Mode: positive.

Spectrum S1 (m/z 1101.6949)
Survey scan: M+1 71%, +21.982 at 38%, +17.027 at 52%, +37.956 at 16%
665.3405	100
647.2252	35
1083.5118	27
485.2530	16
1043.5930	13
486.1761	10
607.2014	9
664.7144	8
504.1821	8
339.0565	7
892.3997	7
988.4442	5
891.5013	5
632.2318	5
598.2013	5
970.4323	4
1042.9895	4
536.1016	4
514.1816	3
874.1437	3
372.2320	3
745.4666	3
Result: Tentatively Aureobasidin A, CCC(C)C1NC(=O)C2CCCN2C(=O)C(Cc2ccccc2)N(C)C(=O)C(Cc2ccccc2)NC(=O)C(C(C)C)N(C)C(=O)C(C(C)CC)OC(=O)C(C(C)(C)O)N(C)C(=O)C(CC(C)C)NC(=O)C(C(C)C)N(C)C1=O or a related isomer (C60H92N8O11, [M+H]+). Confidence 0.52. Retention time: 1176 s. Energy setting: 35.
Peak formulas, by exact mass: 607.2014 C30H31N4O10+ | 891.5013 C46H67N8O10+
Candidates for C60H92N8O11 [M+H]+, with the chance of each: Aureobasidin A, CCC(C)C1NC(=O)C2CCCN2C(=O)C(Cc2ccccc2)N(C)C(=O)C(Cc2ccccc2)NC(=O)C(C(C)C)N(C)C(=O)C(C(C)CC)OC(=O)C(C(C)(C)O)N(C)C(=O)C(CC(C)C)NC(=O)C(C(C)C)N(C)C1=O: 0.34 | none of these: 0.66

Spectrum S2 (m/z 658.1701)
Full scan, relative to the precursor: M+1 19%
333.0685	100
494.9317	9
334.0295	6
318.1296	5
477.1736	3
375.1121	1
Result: Best ion formula, uncertain: C28H33O18+. The selected precursor is its M+1 isotope peak. Confidence 0.76. Retention time: 1252 s. Energy setting: 35.

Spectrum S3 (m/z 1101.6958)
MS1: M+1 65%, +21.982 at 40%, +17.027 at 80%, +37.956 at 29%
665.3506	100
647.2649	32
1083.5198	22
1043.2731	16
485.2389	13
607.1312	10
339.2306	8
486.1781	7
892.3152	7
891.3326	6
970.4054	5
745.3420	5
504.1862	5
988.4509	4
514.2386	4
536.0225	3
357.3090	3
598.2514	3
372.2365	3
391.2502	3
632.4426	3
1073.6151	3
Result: Tentatively Aureobasidin A, CCC(C)C1NC(=O)C2CCCN2C(=O)C(Cc2ccccc2)N(C)C(=O)C(Cc2ccccc2)NC(=O)C(C(C)C)N(C)C(=O)C(C(C)CC)OC(=O)C(C(C)(C)O)N(C)C(=O)C(CC(C)C)NC(=O)C(C(C)C)N(C)C1=O or a related isomer (C60H92N8O11, [M+H]+). Confidence 0.56. Retention time: 1181 s. Energy setting: 35.
Peak formulas, by exact mass: 745.3420 C40H49N4O10+
Candidates for C60H92N8O11 [M+H]+, with the chance of each: Aureobasidin A, CCC(C)C1NC(=O)C2CCCN2C(=O)C(Cc2ccccc2)N(C)C(=O)C(Cc2ccccc2)NC(=O)C(C(C)C)N(C)C(=O)C(C(C)CC)OC(=O)C(C(C)(C)O)N(C)C(=O)C(CC(C)C)NC(=O)C(C(C)C)N(C)C1=O: 0.56 | none of these: 0.44

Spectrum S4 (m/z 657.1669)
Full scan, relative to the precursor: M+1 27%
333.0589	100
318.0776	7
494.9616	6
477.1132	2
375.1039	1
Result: Best ion formula, uncertain: C28H33O18+. This scan alone may not settle the call. Confidence 0.77. Retention time: 1256 s. Energy setting: 35.
Peak formulas, by exact mass: 333.0589 C16H13O8+

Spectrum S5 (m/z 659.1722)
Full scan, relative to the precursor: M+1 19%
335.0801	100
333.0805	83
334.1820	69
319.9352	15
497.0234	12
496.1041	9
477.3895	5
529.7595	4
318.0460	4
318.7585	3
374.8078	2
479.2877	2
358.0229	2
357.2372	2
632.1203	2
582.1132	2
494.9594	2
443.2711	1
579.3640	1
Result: Tentatively Patuletin 3-gentiobioside, COc1c(O)cc2oc(-c3ccc(O)c(O)c3)c(OC3OC(COC4OC(CO)C(O)C(O)C4O)C(O)C(O)C3O)c(=O)c2c1O or a related isomer (C28H32O18, [M+H]+). The selected precursor is its M+2 isotope peak. Confidence 0.56. Retention time: 1250 s. Energy setting: 35.

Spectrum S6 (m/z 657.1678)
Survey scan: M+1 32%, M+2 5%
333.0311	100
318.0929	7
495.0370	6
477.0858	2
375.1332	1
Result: Tentatively Patuletin 3-gentiobioside, COc1c(O)cc2oc(-c3ccc(O)c(O)c3)c(OC3OC(COC4OC(CO)C(O)C(O)C4O)C(O)C(O)C3O)c(=O)c2c1O or a related isomer (C28H32O18, [M+H]+). This scan alone may not settle the call. Confidence 0.67. Retention time: 1246 s. Energy setting: 35.
Peak formulas, by exact mass: 495.0370 C20H15O15+ (C8H18O3 lost)
Candidates for C28H32O18 [M+H]+, with the chance of each: Patuletin 3-gentiobioside, COc1c(O)cc2oc(-c3ccc(O)c(O)c3)c(OC3OC(COC4OC(CO)C(O)C(O)C4O)C(O)C(O)C3O)c(=O)c2c1O: 0.24 | none of these: 0.76

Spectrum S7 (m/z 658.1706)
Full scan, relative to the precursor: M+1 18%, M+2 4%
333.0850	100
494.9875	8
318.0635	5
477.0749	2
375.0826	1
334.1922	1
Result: Best ion formula, uncertain: C28H33O18+. The selected precursor is its M+1 isotope peak. Retention time: 1254 s. Energy setting: 35.

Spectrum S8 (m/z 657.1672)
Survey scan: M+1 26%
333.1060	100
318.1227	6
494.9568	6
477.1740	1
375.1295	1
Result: Tentatively Patuletin 3-gentiobioside, COc1c(O)cc2oc(-c3ccc(O)c(O)c3)c(OC3OC(COC4OC(CO)C(O)C(O)C4O)C(O)C(O)C3O)c(=O)c2c1O or a related isomer (C28H32O18, [M+H]+). This scan alone may not settle the call. Confidence 0.67. Retention time: 1248 s. Energy setting: 35.
Peak formulas, by exact mass: 333.1060 C10H21O12+
Candidates for C28H32O18 [M+H]+, with the chance of each: Patuletin 3-gentiobioside, COc1c(O)cc2oc(-c3ccc(O)c(O)c3)c(OC3OC(COC4OC(CO)C(O)C(O)C4O)C(O)C(O)C3O)c(=O)c2c1O: 0.24 | none of these: 0.76

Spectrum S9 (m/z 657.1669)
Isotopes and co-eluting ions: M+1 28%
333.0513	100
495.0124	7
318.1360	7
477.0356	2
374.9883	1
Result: Best ion formula, uncertain: C28H33O18+. This scan alone may not settle the call. Confidence 0.77. Retention time: 1258 s. Energy setting: 35.

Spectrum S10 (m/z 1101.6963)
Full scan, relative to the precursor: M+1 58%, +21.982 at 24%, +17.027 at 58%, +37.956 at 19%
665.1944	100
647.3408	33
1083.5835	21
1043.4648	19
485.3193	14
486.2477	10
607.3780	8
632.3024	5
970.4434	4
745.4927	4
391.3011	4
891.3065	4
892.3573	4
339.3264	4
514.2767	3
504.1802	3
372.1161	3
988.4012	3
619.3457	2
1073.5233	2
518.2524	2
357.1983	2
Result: Tentatively Aureobasidin A, CCC(C)C1NC(=O)C2CCCN2C(=O)C(Cc2ccccc2)N(C)C(=O)C(Cc2ccccc2)NC(=O)C(C(C)C)N(C)C(=O)C(C(C)CC)OC(=O)C(C(C)(C)O)N(C)C(=O)C(CC(C)C)NC(=O)C(C(C)C)N(C)C1=O or a related isomer (C60H92N8O11, [M+H]+). Confidence 0.56. Retention time: 1183 s. Energy setting: 35.
Peak formulas, by exact mass: 665.1944 C29H29N8O11+
Candidates for C60H92N8O11 [M+H]+, with the chance of each: Aureobasidin A, CCC(C)C1NC(=O)C2CCCN2C(=O)C(Cc2ccccc2)N(C)C(=O)C(Cc2ccccc2)NC(=O)C(C(C)C)N(C)C(=O)C(C(C)CC)OC(=O)C(C(C)(C)O)N(C)C(=O)C(CC(C)C)NC(=O)C(C(C)C)N(C)C1=O: 0.56 | none of these: 0.44

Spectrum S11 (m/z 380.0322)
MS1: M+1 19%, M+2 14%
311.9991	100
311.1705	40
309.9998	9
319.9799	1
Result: Likely inorganic or metal-containing ion. This scan alone may not settle the call. Confidence 0.78. Retention time: 1186 s. Energy setting: 35.

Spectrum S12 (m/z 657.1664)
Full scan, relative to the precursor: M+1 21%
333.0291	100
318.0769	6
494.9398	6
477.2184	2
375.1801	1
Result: Best ion formula, uncertain: C28H33O18+. This scan alone may not settle the call. Confidence 0.77. Retention time: 1252 s. Energy setting: 35.
Peak formulas, by exact mass: 333.0291 C8H13O14+

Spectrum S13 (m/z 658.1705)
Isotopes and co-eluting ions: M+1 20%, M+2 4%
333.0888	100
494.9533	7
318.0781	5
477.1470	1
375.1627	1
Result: Tentatively Patuletin 3-gentiobioside, COc1c(O)cc2oc(-c3ccc(O)c(O)c3)c(OC3OC(COC4OC(CO)C(O)C(O)C4O)C(O)C(O)C3O)c(=O)c2c1O or a related isomer (C28H32O18, [M+H]+). The selected precursor is its M+1 isotope peak. Confidence 0.66. Retention time: 1251 s. Energy setting: 35.

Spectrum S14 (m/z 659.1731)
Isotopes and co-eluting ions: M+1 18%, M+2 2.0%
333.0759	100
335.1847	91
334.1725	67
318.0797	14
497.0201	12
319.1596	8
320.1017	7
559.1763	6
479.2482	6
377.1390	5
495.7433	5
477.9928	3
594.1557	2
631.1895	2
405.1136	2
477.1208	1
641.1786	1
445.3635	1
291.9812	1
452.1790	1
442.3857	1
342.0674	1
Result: Best ion formula, uncertain: C28H33O18+. The selected precursor is its M+2 isotope peak. Confidence 0.58. Retention time: 1252 s. Energy setting: 35.

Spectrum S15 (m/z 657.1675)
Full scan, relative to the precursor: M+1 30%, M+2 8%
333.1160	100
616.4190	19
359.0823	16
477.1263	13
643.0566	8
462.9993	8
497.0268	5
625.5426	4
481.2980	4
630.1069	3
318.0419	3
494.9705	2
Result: Tentatively Patuletin 3-gentiobioside, COc1c(O)cc2oc(-c3ccc(O)c(O)c3)c(OC3OC(COC4OC(CO)C(O)C(O)C4O)C(O)C(O)C3O)c(=O)c2c1O or a related isomer (C28H32O18, [M+H]+). This scan alone may not settle the call. Confidence 0.67. Retention time: 1244 s. Energy setting: 35.
Peak formulas, by exact mass: 333.1160 C14H21O9+ | 359.0823 C11H19O13+ | 462.9993 C15H11O17+ (C13H22O lost) | 477.1263 C19H25O14+ (C9H8O4 lost)
Candidates for C28H32O18 [M+H]+, with the chance of each: Patuletin 3-gentiobioside, COc1c(O)cc2oc(-c3ccc(O)c(O)c3)c(OC3OC(COC4OC(CO)C(O)C(O)C4O)C(O)C(O)C3O)c(=O)c2c1O: 0.24 | none of these: 0.76

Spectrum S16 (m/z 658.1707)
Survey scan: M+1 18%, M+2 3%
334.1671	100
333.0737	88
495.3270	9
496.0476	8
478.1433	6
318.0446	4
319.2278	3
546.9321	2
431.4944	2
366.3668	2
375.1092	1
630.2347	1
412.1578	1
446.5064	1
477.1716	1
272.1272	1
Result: Best ion formula, uncertain: C28H33O18+. The selected precursor is its M+1 isotope peak. Retention time: 1256 s. Energy setting: 35.

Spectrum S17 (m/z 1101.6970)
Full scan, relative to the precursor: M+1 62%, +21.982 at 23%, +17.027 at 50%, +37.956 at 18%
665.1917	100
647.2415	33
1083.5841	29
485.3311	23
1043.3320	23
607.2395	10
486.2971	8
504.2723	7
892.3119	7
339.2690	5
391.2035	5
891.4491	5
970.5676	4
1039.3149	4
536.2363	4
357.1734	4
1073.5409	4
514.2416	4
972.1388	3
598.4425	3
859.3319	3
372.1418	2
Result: Tentatively Aureobasidin A, CCC(C)C1NC(=O)C2CCCN2C(=O)C(Cc2ccccc2)N(C)C(=O)C(Cc2ccccc2)NC(=O)C(C(C)C)N(C)C(=O)C(C(C)CC)OC(=O)C(C(C)(C)O)N(C)C(=O)C(CC(C)C)NC(=O)C(C(C)C)N(C)C1=O or a related isomer (C60H92N8O11, [M+H]+). Confidence 0.56. Retention time: 1161 s. Energy setting: 35.
Peak formulas, by exact mass: 665.1917 C29H29N8O11+ | 970.5676 C53H76N7O10+ (C7H17NO lost)
Candidates for C60H92N8O11 [M+H]+, with the chance of each: Aureobasidin A, CCC(C)C1NC(=O)C2CCCN2C(=O)C(Cc2ccccc2)N(C)C(=O)C(Cc2ccccc2)NC(=O)C(C(C)C)N(C)C(=O)C(C(C)CC)OC(=O)C(C(C)(C)O)N(C)C(=O)C(CC(C)C)NC(=O)C(C(C)C)N(C)C1=O: 0.56 | none of these: 0.44

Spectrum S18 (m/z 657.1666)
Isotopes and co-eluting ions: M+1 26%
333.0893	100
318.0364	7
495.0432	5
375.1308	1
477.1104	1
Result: Best ion formula, uncertain: C28H33O18+. This scan alone may not settle the call. Confidence 0.77. Retention time: 1254 s. Energy setting: 35.
Peak formulas, by exact mass: 333.0893 C24H13O2+ | 495.0432 C20H15O15+ (C8H18O3 lost)

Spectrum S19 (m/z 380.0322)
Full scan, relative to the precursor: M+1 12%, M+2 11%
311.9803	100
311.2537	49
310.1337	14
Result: Likely inorganic or metal-containing ion. This scan alone may not settle the call. Confidence 0.78. Retention time: 1183 s. Energy setting: 35.

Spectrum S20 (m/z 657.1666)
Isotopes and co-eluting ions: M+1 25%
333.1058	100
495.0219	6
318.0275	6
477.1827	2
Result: Tentatively Patuletin 3-gentiobioside, COc1c(O)cc2oc(-c3ccc(O)c(O)c3)c(OC3OC(COC4OC(CO)C(O)C(O)C4O)C(O)C(O)C3O)c(=O)c2c1O or a related isomer (C28H32O18, [M+H]+). This scan alone may not settle the call. Confidence 0.67. Retention time: 1250 s. Energy setting: 35.
Peak formulas, by exact mass: 333.1058 C10H21O12+ | 495.0219 C16H15O18+ (C12H18 lost)
Candidates for C28H32O18 [M+H]+, with the chance of each: Patuletin 3-gentiobioside, COc1c(O)cc2oc(-c3ccc(O)c(O)c3)c(OC3OC(COC4OC(CO)C(O)C(O)C4O)C(O)C(O)C3O)c(=O)c2c1O: 0.24 | none of these: 0.76

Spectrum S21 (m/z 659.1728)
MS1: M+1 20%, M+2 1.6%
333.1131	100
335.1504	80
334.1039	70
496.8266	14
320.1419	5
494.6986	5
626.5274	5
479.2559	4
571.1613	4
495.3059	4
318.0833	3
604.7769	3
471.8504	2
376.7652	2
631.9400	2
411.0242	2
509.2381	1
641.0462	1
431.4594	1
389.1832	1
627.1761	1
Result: Best ion formula, uncertain: C28H33O18+. The selected precursor is its M+2 isotope peak. Confidence 0.56. Retention time: 1255 s. Energy setting: 35.

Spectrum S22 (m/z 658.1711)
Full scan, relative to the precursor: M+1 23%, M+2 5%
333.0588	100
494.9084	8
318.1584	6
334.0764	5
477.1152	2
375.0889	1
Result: Best ion formula, uncertain: C28H33O18+. The selected precursor is its M+1 isotope peak. Confidence 0.77. Retention time: 1248 s. Energy setting: 35.

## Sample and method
Study organism: Spinacia oleracea
MS platform: LTQ-FT (Thermo Fisher Scientific)
Run details: tissue: leaf; cultivar: Wasesaradaakari; treatment: no film; organism: Spinacia oleracea
